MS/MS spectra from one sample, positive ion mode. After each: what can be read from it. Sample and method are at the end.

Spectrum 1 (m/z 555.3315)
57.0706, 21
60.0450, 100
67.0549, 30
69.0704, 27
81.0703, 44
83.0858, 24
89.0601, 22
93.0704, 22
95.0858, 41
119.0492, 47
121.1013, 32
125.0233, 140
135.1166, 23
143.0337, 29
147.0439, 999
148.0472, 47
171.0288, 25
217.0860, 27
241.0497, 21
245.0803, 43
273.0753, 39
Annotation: Fragments with one fitting formula: 125.0233 C6H5O3+, 60.0450 C2H6NO+. Formula: undetermined. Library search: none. RT = 7.6 min

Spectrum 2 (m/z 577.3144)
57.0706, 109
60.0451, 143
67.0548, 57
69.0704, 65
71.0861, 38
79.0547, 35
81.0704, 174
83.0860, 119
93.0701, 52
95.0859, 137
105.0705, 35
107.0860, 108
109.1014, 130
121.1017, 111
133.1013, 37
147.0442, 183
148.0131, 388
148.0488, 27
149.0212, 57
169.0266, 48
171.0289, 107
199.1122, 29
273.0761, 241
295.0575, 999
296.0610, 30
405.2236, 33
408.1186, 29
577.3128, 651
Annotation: Fragments with one fitting formula: 121.1017 C9H13+, 109.1014 C8H13+, 107.0860 C8H11+, 95.0859 C7H11+, 93.0701 C7H9+, 83.0860 C6H11+, 81.0704 C6H9+, 69.0704 C5H9+, 67.0548 C5H7+. Formula: undetermined. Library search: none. RT = 7.7 min

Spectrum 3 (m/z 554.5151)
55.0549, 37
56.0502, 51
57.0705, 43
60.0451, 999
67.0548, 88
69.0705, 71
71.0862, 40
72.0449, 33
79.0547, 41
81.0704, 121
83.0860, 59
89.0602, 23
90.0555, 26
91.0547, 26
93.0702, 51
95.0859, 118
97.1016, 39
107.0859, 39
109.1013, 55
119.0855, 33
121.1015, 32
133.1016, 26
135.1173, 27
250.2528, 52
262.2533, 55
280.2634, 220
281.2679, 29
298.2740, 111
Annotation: Fragments with one fitting formula: 109.1013 C8H13+, 95.0859 C7H11+, 93.0702 C7H9+, 83.0860 C6H11+, 81.0704 C6H9+, 69.0705 C5H9+, 67.0548 C5H7+. Formula: undetermined. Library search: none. RT = 7.7 min

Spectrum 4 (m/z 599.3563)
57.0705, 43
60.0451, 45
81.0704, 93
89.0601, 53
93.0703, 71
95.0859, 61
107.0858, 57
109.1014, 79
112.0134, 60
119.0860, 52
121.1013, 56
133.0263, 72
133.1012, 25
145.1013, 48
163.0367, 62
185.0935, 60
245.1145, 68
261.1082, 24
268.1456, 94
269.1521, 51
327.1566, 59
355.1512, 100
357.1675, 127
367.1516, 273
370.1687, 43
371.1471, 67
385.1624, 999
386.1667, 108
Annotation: Fragments with one fitting formula: 121.1013 C9H13+, 119.0860 C9H11+, 109.1014 C8H13+, 107.0858 C8H11+, 95.0859 C7H11+, 93.0703 C7H9+, 89.0601 C4H9O2+, 81.0704 C6H9+. Formula: undetermined. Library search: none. RT = 7.8 min

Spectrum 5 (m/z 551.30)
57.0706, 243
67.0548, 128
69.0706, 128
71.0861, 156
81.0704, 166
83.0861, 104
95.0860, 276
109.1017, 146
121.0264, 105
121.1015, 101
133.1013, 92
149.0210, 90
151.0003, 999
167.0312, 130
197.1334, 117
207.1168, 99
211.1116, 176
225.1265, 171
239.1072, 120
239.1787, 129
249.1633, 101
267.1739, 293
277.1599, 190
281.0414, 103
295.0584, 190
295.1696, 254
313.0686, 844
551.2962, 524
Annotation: Fragments with one fitting formula: 133.1013 C10H13+, 121.1015 C9H13+, 109.1017 C8H13+, 95.0860 C7H11+, 83.0861 C6H11+, 81.0704 C6H9+, 71.0861 C5H11+, 67.0548 C5H7+. Formula: undetermined. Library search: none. RT = 7.8 min

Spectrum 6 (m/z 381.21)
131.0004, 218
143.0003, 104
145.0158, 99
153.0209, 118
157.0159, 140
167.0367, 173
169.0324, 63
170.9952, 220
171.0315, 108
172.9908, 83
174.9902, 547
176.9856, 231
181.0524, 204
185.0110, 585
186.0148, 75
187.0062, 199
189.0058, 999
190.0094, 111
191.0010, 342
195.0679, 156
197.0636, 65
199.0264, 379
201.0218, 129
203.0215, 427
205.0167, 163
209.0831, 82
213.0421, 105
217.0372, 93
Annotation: Reads as calcium adduct ion (CaC15H37N2O4S+). Estimated probability 0.56. RT = 7.8 min

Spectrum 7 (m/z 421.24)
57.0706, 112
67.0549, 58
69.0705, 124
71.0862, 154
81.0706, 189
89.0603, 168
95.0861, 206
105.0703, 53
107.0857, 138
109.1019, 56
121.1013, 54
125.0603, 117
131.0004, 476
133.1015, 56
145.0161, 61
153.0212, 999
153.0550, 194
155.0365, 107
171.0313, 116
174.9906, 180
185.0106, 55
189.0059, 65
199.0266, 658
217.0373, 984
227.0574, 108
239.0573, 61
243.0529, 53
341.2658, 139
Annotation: Fragments with one fitting formula: 153.0550 C8H9O3+, 133.1015 C10H13+, 125.0603 C7H9O2+, 121.1013 C9H13+, 109.1019 C8H13+, 107.0857 C8H11+, 105.0703 C8H9+, 95.0861 C7H11+, 89.0603 C4H9O2+, 81.0706 C6H9+, 69.0705 C5H9+. Commonly read as 89.0603 (polyethylene glycol unit), though other structures fit. Formula: undetermined. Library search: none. RT = 7.9 min

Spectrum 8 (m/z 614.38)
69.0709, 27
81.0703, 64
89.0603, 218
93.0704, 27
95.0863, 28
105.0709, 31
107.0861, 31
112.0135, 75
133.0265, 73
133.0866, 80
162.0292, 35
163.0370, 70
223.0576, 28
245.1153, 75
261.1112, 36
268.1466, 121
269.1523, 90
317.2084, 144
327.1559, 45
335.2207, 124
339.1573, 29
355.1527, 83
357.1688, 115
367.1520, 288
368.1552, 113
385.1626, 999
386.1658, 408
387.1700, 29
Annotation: Fragments with one fitting formula: 133.0866 C6H13O3+, 89.0603 C4H9O2+, 81.0703 C6H9+. Commonly read as 89.0603 (polyethylene glycol unit), though other structures fit. Formula: undetermined. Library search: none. RT = 8.0 min

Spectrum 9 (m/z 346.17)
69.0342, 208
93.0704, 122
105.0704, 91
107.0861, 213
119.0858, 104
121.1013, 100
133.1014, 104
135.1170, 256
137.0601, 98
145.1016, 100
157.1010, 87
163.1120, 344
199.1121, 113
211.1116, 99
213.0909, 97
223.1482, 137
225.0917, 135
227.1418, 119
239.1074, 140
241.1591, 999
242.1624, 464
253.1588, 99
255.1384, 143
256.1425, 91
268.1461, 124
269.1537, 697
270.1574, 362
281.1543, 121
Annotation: Fragments with one fitting formula: 163.1120 C11H15O+, 145.1016 C11H13+, 137.0601 C8H9O2+, 135.1170 C10H15+, 133.1014 C10H13+, 121.1013 C9H13+, 119.0858 C9H11+, 107.0861 C8H11+, 105.0704 C8H9+, 93.0704 C7H9+. Formula: undetermined. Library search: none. RT = 8.1 min

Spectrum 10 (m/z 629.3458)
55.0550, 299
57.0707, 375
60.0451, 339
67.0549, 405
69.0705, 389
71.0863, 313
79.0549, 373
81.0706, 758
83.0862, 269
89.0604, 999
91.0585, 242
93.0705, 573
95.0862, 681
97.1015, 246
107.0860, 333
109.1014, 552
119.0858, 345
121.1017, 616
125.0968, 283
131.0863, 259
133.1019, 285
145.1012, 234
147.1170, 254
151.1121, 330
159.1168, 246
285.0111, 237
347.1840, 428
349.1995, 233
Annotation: Fragments with one fitting formula: 159.1168 C12H15+, 151.1121 C10H15O+, 147.1170 C11H15+, 145.1012 C11H13+, 133.1019 C10H13+, 125.0968 C8H13O+, 121.1017 C9H13+, 119.0858 C9H11+, 109.1014 C8H13+, 107.0860 C8H11+, 97.1015 C7H13+, 95.0862 C7H11+, 93.0705 C7H9+, 89.0604 C4H9O2+, 83.0862 C6H11+, 81.0706 C6H9+, 79.0549 C6H7+, 69.0705 C5H9+, 67.0549 C5H7+. Commonly read as 89.0604 (polyethylene glycol unit), though other structures fit. Formula: undetermined. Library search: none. RT = 8.1 min

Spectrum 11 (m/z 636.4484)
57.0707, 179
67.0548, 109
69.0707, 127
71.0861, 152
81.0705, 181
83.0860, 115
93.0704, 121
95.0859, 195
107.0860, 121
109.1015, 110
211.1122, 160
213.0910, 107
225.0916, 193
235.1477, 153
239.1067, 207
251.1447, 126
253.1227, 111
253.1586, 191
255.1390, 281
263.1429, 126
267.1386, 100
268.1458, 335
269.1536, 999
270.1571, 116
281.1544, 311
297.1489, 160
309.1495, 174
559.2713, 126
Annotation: Fragments with one fitting formula: 109.1015 C8H13+, 107.0860 C8H11+, 95.0859 C7H11+, 93.0704 C7H9+, 83.0860 C6H11+, 81.0705 C6H9+, 71.0861 C5H11+, 67.0548 C5H7+. Formula: undetermined. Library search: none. RT = 8.1 min

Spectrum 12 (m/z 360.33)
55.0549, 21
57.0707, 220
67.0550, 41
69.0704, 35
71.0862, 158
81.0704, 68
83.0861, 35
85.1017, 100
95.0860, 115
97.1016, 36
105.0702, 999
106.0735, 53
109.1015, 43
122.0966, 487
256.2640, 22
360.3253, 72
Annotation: Fragments with one fitting formula: 122.0966 C8H12N+, 105.0702 C8H9+, 95.0860 C7H11+, 85.1017 C6H13+, 81.0704 C6H9+, 71.0862 C5H11+. Formula: undetermined. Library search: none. RT = 8.1 min

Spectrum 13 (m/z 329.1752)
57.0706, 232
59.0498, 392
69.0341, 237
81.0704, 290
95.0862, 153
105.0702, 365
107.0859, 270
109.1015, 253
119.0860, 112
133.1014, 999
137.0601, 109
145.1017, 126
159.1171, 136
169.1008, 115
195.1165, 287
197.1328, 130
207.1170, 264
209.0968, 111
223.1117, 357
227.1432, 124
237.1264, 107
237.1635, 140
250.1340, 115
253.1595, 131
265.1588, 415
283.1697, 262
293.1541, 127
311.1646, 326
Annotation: Fragments with one fitting formula: 169.1008 C13H13+, 159.1171 C12H15+, 145.1017 C11H13+, 137.0601 C8H9O2+, 133.1014 C10H13+, 119.0860 C9H11+, 109.1015 C8H13+, 107.0859 C8H11+, 105.0702 C8H9+, 95.0862 C7H11+, 81.0704 C6H9+, 69.0341 C4H5O+. Formula: undetermined. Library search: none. RT = 8.1 min

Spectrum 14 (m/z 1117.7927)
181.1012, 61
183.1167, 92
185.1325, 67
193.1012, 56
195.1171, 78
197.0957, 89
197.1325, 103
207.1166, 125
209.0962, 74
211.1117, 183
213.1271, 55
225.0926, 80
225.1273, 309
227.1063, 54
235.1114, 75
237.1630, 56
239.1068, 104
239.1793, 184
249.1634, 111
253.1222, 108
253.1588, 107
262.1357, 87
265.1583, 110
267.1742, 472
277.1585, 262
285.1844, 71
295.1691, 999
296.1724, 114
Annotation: Formula: undetermined. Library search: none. RT = 8.2 min

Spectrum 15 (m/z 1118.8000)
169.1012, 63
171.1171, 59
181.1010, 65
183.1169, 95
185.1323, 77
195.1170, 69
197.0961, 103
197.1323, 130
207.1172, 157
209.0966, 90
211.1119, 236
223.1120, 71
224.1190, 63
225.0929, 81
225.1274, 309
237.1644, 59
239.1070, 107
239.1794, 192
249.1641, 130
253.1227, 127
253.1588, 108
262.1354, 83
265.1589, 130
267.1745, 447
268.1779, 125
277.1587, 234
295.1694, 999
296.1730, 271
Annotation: Fragments with one fitting formula: 171.1171 C13H15+, 169.1012 C13H13+. Formula: undetermined. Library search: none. RT = 8.2 min

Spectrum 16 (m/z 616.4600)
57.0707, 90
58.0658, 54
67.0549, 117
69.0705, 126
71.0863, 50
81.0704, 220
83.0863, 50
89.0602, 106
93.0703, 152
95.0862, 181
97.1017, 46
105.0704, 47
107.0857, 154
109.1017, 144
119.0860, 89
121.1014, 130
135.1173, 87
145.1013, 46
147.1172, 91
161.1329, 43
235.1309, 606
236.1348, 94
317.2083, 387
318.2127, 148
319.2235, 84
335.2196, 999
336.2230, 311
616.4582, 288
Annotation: Tentatively the lipid FA 36:4;O4 (C36H64O6, [M+Na]+). The selected precursor is its M+1 isotope peak. Estimated probability 0.56. RT = 8.2 min

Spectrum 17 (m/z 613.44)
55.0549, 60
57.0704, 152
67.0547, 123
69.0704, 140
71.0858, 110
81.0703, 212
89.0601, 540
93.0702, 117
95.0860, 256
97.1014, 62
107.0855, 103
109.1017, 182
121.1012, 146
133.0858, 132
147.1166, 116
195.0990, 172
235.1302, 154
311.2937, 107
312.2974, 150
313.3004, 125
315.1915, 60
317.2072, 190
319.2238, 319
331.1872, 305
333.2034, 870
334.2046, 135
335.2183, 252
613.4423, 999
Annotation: Fragments with one fitting formula: 147.1166 C11H15+, 133.0858 C6H13O3+, 121.1012 C9H13+, 109.1017 C8H13+, 107.0855 C8H11+, 97.1014 C7H13+, 95.0860 C7H11+, 93.0702 C7H9+, 89.0601 C4H9O2+, 81.0703 C6H9+, 71.0858 C5H11+, 69.0704 C5H9+, 67.0547 C5H7+, 57.0704 C4H9+. Commonly read as 133.0858 (polyethylene glycol unit), 89.0601 (polyethylene glycol unit), though other structures fit. Formula: undetermined. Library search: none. RT = 8.3 min

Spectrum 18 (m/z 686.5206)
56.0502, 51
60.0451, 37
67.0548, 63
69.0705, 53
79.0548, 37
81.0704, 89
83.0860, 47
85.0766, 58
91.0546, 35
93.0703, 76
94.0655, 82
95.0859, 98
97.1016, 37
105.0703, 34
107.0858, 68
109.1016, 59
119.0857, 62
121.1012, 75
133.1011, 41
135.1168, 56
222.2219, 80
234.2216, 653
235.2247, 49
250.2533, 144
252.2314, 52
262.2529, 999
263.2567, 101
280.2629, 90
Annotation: Fragments with one fitting formula: 135.1168 C10H15+, 121.1012 C9H13+, 119.0857 C9H11+, 109.1016 C8H13+, 107.0858 C8H11+, 95.0859 C7H11+, 94.0655 C6H8N+, 93.0703 C7H9+, 85.0766 C4H9N2+, 81.0704 C6H9+, 69.0705 C5H9+, 67.0548 C5H7+. Formula: undetermined. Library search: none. RT = 8.4 min

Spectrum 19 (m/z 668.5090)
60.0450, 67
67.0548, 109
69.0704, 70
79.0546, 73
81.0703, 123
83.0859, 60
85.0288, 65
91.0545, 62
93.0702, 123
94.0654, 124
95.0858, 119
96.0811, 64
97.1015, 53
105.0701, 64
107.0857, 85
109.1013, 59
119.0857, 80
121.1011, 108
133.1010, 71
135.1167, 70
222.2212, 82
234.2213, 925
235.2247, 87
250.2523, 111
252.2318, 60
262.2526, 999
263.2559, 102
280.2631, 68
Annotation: Fragments with one fitting formula: 135.1167 C10H15+, 133.1010 C10H13+, 121.1011 C9H13+, 119.0857 C9H11+, 109.1013 C8H13+, 107.0857 C8H11+, 105.0701 C8H9+, 97.1015 C7H13+, 96.0811 C6H10N+, 95.0858 C7H11+, 94.0654 C6H8N+, 93.0702 C7H9+, 91.0545 C7H7+, 85.0288 C4H5O2+, 83.0859 C6H11+, 81.0703 C6H9+, 79.0546 C6H7+, 69.0704 C5H9+, 67.0548 C5H7+, 60.0450 C2H6NO+. Formula: undetermined. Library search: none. RT = 8.4 min

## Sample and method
Source: Euphorbiaceae
MS platform: Q-Exactive Plus
Preparation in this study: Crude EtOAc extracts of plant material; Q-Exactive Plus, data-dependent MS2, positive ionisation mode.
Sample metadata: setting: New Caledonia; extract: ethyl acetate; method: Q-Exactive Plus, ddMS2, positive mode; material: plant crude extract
Title: New Caledonian Euphorbiaceae part1
